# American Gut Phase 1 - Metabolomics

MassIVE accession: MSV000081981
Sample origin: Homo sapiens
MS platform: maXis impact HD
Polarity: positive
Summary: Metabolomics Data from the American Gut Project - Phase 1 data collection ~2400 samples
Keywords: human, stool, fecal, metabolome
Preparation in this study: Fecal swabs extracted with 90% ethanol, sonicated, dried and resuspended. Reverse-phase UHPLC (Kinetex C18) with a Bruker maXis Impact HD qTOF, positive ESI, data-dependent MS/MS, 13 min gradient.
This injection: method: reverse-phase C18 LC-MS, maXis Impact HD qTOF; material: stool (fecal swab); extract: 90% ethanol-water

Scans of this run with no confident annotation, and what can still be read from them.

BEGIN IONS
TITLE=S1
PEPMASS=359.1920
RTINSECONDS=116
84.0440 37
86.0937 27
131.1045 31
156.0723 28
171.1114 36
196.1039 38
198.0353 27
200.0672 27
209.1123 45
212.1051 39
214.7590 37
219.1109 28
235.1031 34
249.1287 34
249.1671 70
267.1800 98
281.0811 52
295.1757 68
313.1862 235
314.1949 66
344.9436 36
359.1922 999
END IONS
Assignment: Formula candidates: C15H27N4O6+ (score 0.33, explains 74%). Mass differences fit CH2O2 to 313.1862, CH2O2 + H2O to 295.1757. By mass alone: 84.0440 C4H6NO+. Possible markers: 84.0440 (glutamate or glutamine fragment).

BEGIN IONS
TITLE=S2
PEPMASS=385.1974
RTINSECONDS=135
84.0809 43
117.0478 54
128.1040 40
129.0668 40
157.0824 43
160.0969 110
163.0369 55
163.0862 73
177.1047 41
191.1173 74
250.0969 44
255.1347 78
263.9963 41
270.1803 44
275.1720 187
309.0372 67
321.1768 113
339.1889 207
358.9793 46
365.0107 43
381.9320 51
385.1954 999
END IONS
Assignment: By mass alone: 160.0969 C7H14NO3+, 84.0809 C5H10N+. Possible markers: 84.0809 (lysine or pipecolate immonium).

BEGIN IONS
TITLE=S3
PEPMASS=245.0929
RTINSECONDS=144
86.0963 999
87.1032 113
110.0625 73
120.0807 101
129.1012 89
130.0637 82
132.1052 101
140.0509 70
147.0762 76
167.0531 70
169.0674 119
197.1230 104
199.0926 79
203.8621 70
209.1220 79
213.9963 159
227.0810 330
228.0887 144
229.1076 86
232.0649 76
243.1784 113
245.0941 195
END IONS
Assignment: Formula candidates: C13H13N2O3+ (score 0.29, explains 49%). Mass differences fit H2O to 227.0810. By mass alone: 120.0807 C8H10N+.

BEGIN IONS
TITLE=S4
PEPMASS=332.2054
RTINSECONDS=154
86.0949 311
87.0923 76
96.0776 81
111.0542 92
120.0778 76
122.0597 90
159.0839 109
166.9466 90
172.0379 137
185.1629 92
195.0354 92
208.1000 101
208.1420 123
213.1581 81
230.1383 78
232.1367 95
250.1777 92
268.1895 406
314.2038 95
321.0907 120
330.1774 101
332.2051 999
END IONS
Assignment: Mass differences fit CH2O2 + H2O to 268.1895. By mass alone: 122.0597 C7H8NO+, 111.0542 C5H7N2O+, 87.0923 C4H11N2+.

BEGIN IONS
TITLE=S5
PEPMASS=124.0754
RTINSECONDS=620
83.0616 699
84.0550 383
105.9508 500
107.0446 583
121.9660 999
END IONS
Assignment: The ion is C7H10NO+.
